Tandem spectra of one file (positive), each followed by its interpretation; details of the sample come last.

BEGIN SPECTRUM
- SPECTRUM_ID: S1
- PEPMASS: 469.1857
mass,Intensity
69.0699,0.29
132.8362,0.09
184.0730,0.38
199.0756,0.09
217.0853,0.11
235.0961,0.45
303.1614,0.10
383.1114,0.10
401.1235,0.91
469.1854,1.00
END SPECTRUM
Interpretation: Mass differences fit C5H8 to 401.1235. Ranked ion formulas (unconfirmed): C26H29O8+ (57% of fragment height). If right, neutral C26H28O8, [M+H]+. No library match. It comes off at 198 s. Collision energy 23.

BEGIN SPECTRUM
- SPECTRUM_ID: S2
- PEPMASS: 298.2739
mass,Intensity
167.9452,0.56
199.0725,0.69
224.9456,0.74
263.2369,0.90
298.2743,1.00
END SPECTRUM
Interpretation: Mass differences fit H2O + NH3 to 263.2369. Best ion formula, uncertain: C18H36NO2+. It comes off at 199 s. Collision energy 23.

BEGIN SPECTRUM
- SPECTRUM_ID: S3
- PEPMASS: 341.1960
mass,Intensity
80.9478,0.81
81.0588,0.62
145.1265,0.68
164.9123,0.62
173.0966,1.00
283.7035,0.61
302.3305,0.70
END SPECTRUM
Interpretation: Best ion formula, uncertain: C18H29O6+. This ion alone may not settle the call. It comes off at 197 s. Collision energy 23.

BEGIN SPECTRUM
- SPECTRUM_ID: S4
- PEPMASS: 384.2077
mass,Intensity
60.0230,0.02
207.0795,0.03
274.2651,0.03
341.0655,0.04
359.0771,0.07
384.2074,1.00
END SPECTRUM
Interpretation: Best ion formula, uncertain: C18H32NaO7+. What was isolated is the M+1 isotope of that ion. It comes off at 200 s. Collision energy 23.

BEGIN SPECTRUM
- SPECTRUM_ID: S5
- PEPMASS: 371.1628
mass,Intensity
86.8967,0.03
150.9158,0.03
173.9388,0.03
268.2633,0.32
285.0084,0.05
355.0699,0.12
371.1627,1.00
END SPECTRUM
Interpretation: Reads as siloxane background ion. The spectrum may be mixed. It comes off at 199 s. Collision energy 23.

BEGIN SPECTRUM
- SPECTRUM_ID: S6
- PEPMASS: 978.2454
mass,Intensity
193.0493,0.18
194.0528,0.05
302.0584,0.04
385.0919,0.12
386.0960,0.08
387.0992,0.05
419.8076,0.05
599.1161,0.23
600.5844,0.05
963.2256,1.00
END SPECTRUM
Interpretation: Composition C50H44NO20+; not identified further. This scan alone may not settle the call. It comes off at 188 s. Collision energy 23.

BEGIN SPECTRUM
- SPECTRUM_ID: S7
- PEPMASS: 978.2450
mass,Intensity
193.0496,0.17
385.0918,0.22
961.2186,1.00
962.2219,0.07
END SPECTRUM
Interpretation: Mass differences fit NH3 to 961.2186. [M+NH4]+ of C50H40O20, probably O=C1OCCOC(=O)c2ccc(cc2)C(=O)OCCOC(=O)c2ccc(cc2)C(=O)OCCOC(=O)c2ccc(cc2)C(=O)OCCOC(=O)c2ccc(cc2)C(=O)OCCOC(=O)c2ccc1cc2. It comes off at 199 s. Collision energy 23.
Chance of each structure for C50H40O20 [M+NH4]+: O=C1OCCOC(=O)c2ccc(cc2)C(=O)OCCOC(=O)c2ccc(cc2)C(=O)OCCOC(=O)c2ccc(cc2)C(=O)OCCOC(=O)c2ccc(cc2)C(=O)OCCOC(=O)c2ccc1cc2 0.80; not listed 0.20

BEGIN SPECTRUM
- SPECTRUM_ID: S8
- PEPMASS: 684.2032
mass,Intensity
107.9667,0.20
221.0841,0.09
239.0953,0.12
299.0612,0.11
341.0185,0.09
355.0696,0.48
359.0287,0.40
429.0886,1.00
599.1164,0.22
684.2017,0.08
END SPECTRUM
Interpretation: Reads as siloxane background ion. It comes off at 194 s. Collision energy 23.

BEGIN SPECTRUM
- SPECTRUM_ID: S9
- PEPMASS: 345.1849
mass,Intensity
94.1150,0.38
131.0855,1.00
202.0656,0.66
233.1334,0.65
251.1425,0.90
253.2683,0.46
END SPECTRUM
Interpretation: Best ion formula, uncertain: C24H25O2+. It comes off at 196 s. Collision energy 23.

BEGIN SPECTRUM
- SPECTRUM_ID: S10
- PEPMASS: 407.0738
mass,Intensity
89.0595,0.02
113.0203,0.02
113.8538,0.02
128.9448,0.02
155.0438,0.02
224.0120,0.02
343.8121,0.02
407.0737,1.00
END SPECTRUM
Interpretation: Best ion formula, uncertain: C20H16NaO8+. It comes off at 192 s. Collision energy 23.

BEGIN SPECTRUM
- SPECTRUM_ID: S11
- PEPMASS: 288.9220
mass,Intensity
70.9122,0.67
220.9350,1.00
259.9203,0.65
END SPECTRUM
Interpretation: Reads as inorganic or metal-containing ion. This scan alone may not settle the call. It comes off at 192 s. Collision energy 23.

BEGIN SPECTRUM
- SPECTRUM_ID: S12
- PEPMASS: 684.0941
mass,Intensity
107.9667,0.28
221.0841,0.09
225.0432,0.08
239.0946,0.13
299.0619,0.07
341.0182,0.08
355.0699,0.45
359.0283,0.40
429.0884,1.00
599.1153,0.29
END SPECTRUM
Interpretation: Reads as siloxane background ion. The spectrum may be mixed. It comes off at 189 s. Collision energy 23.

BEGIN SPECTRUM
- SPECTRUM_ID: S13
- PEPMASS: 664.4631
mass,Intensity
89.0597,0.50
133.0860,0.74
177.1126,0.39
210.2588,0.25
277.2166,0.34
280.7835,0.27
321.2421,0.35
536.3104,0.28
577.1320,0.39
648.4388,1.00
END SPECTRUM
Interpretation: Best ion formula, uncertain: C34H66NO11+. It comes off at 193 s. Collision energy 23.

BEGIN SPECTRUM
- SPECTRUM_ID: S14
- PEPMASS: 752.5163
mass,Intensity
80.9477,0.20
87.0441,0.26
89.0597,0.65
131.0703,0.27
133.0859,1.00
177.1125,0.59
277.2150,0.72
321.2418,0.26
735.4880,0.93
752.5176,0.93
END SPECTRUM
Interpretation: Mass differences fit NH3 to 735.4880. Tentatively CC(C)(C)CC(C)(C)c1ccc(OCCOCCOCCOCCOCCOCCOCCOCCOCCOCCOCCOCCO)cc1 or a related isomer (C38H70O13, [M+NH4]+). It comes off at 195 s. Collision energy 23.
Chance of each structure for C38H70O13 [M+NH4]+: CC(C)(C)CC(C)(C)c1ccc(OCCOCCOCCOCCOCCOCCOCCOCCOCCOCCOCCOCCO)cc1 0.43; CCCCCCCCc1ccc(OCCOCCOCCOCCOCCOCCOCCOCCOCCOCCOCCOCCO)cc1 0.32; not listed 0.25

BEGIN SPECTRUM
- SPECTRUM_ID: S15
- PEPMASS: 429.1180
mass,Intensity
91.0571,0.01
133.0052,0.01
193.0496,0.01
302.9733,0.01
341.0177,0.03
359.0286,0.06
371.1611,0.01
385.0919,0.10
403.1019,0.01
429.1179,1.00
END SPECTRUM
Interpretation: Reads as siloxane background ion. It comes off at 198 s. Collision energy 23.

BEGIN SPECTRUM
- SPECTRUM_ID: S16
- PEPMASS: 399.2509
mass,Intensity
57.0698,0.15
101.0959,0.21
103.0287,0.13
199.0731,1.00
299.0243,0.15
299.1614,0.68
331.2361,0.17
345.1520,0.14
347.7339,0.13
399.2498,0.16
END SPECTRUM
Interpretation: [M+H]+ of C18H39O7P, probably Tri(butoxyethyl)phosphate, CCCCOCCOP(=O)(OCCOCCCC)OCCOCCCC. It comes off at 193 s. Collision energy 23.
Chance of each structure for C18H39O7P [M+H]+: Tri(butoxyethyl)phosphate, CCCCOCCOP(=O)(OCCOCCCC)OCCOCCCC 0.90; not listed 0.10

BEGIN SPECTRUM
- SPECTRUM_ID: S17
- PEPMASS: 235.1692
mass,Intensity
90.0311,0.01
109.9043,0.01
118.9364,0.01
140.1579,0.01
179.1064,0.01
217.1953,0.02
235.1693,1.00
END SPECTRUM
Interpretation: Mass differences fit C4H8 to 179.1064. Best ion formula, uncertain: C15H23O2+. It comes off at 191 s. Collision energy 23.

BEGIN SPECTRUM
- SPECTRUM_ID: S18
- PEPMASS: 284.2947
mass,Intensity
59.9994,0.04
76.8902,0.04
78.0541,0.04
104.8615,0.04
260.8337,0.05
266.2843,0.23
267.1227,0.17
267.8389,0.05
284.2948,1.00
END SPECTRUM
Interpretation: Mass differences fit H2O to 266.2843. Likely formula C18H37NO ([M+H]+, ion C18H38NO+). It comes off at 195 s. Collision energy 23.

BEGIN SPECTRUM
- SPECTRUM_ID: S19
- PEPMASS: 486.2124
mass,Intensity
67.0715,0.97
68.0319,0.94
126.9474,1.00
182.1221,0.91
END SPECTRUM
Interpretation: Best ion formula, uncertain: C26H32NO8+. This ion alone may not settle the call. Much of the strong signal is not assigned to this ion. It comes off at 191 s. Collision energy 23.

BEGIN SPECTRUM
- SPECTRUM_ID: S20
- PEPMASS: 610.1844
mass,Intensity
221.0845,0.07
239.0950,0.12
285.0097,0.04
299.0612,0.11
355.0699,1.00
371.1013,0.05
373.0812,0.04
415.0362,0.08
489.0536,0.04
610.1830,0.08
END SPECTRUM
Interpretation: Reads as siloxane background ion. It comes off at 198 s. Collision energy 23.

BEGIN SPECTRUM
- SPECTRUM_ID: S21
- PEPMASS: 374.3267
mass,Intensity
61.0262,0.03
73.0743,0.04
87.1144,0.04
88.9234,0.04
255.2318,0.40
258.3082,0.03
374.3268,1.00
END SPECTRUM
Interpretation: Best ion formula, uncertain: C21H44NO4+. It comes off at 188 s. Collision energy 23.

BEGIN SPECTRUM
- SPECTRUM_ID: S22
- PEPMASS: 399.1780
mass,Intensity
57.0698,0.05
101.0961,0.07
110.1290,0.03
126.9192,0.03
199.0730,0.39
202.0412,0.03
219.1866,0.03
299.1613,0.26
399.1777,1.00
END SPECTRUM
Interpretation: Best ion formula, uncertain: C21H28NaO6+. This scan alone may not settle the call. The spectrum may be mixed. It comes off at 194 s. Collision energy 23.

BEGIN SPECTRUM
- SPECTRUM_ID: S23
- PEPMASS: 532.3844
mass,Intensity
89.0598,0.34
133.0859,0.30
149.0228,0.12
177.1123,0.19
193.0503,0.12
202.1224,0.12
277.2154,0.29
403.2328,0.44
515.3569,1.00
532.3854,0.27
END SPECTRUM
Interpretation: Mass differences fit NH3 to 515.3569. [M+NH4]+ of C28H50O8, probably CC(C)(C)CC(C)(C)c1ccc(OCCOCCOCCOCCOCCOCCOCCO)cc1. It comes off at 199 s. Collision energy 23.
Chance of each structure for C28H50O8 [M+NH4]+: CC(C)(C)CC(C)(C)c1ccc(OCCOCCOCCOCCOCCOCCOCCO)cc1 0.74; not listed 0.26

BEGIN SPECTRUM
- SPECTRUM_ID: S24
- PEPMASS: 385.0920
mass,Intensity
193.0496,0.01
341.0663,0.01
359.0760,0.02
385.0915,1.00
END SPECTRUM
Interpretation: [M+H]+ of C20H16O8; best candidate, uncertain: O=C1OCCOC(=O)c2ccc(cc2)C(=O)OCCOC(=O)c2ccc1cc2. It comes off at 191 s. Collision energy 23.
Chance of each structure for C20H16O8 [M+H]+: O=C1OCCOC(=O)c2ccc(cc2)C(=O)OCCOC(=O)c2ccc1cc2 0.63; O=C1OCCOC(=O)c2cccc(c2)C(=O)OCCOC(=O)c2cccc1c2 0.05; not listed 0.32

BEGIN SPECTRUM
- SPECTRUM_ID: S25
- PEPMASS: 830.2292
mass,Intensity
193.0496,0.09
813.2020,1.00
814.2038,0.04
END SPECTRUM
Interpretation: Mass differences fit NH3 to 813.2020. [M+NH4]+ of C42H36O17; best candidate, uncertain: O=C1OCCOCCOC(=O)c2ccc(cc2)C(=O)OCCOC(=O)c2ccc(cc2)C(=O)OCCOC(=O)c2ccc(cc2)C(=O)OCCOC(=O)c2ccc1cc2. It comes off at 196 s. Collision energy 23.
Chance of each structure for C42H36O17 [M+NH4]+: O=C1OCCOCCOC(=O)c2ccc(cc2)C(=O)OCCOC(=O)c2ccc(cc2)C(=O)OCCOC(=O)c2ccc(cc2)C(=O)OCCOC(=O)c2ccc1cc2 0.54; not listed 0.46

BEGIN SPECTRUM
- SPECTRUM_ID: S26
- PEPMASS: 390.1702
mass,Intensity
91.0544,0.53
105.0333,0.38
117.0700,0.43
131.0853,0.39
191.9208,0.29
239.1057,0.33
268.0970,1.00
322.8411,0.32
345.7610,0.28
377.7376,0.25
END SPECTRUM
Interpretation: Ranked ion formulas (unconfirmed): C24H24NO4+ (57% of fragment height). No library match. It comes off at 191 s. Collision energy 23.

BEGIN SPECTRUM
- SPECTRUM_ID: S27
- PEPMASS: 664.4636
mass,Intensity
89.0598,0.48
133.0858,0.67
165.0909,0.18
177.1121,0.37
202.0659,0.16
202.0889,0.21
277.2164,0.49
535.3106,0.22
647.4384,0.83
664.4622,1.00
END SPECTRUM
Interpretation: Composition C34H66NO11+; not identified further. Class: Benzene and substituted derivatives. It comes off at 190 s. Collision energy 23.

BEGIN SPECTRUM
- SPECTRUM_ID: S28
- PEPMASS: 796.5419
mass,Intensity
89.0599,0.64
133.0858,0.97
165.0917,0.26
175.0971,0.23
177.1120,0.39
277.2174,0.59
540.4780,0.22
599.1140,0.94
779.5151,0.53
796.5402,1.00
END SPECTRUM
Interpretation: Mass differences fit NH3 to 779.5151. [M+NH4]+ of C40H74O14; best candidate, uncertain: Triton X-100.13, CC(C)(C)CC(C)(C)c1ccc(OCCOCCOCCOCCOCCOCCOCCOCCOCCOCCOCCOCCOCCO)cc1. It comes off at 194 s. Collision energy 23.
Chance of each structure for C40H74O14 [M+NH4]+: Triton X-100.13, CC(C)(C)CC(C)(C)c1ccc(OCCOCCOCCOCCOCCOCCOCCOCCOCCOCCOCCOCCOCCO)cc1 0.53; CCCCCCCCc1ccc(OCCOCCOCCOCCOCCOCCOCCOCCOCCOCCOCCOCCOCCO)cc1 0.17; not listed 0.30

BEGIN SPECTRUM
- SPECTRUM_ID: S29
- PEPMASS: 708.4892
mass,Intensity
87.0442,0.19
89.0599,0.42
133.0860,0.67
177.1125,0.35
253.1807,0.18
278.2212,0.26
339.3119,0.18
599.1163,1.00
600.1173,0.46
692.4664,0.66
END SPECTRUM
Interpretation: Composition C36H70NO12+; not identified further. This scan alone may not settle the call. It comes off at 189 s. Collision energy 23.

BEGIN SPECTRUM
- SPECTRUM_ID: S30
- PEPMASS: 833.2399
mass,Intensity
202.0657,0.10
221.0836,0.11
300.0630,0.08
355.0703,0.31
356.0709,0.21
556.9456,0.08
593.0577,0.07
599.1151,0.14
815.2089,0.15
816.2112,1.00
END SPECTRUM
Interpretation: Reads as siloxane background ion. This scan alone may not settle the call. It comes off at 188 s. Collision energy 23.

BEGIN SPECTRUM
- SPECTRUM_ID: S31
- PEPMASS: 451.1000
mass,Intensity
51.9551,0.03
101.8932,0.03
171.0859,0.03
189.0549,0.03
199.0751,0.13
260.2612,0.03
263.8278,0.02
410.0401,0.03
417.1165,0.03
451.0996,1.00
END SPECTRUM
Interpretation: Ranked ion formulas (unconfirmed): C22H20NaO9+ (32% of fragment height). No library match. It comes off at 189 s. Collision energy 23.

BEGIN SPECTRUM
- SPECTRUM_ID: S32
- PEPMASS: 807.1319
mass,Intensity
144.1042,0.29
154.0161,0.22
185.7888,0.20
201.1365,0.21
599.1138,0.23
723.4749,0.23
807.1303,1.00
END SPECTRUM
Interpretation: Best ion formula, uncertain: C40H32KO16+. This ion alone may not settle the call. It comes off at 193 s. Collision energy 23.

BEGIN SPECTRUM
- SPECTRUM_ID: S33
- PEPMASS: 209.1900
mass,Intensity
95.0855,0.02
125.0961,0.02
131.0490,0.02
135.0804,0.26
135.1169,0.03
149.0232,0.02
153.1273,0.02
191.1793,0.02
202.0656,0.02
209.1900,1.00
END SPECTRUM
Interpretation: Best ion formula, uncertain: C14H25O+. This scan alone may not settle the call. It comes off at 197 s. Collision energy 23.

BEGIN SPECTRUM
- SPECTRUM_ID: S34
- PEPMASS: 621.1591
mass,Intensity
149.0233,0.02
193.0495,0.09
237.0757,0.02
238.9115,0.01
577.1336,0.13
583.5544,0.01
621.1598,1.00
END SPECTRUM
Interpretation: Ranked ion formulas (unconfirmed): C32H29O13+ (84% of fragment height). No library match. It comes off at 188 s. Collision energy 23.

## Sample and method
Source: Homo sapiens
MS platform: Thermo Orbitrap Exploris 240
Study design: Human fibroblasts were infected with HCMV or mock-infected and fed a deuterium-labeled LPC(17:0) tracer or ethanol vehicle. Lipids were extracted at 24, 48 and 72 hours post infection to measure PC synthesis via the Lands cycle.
Sample: time: 24 hours post infection; material: cultured fibroblast cells; strain: HFF-hTERT fibroblasts; treatment: mock infection; infection status: Uninfected
Project: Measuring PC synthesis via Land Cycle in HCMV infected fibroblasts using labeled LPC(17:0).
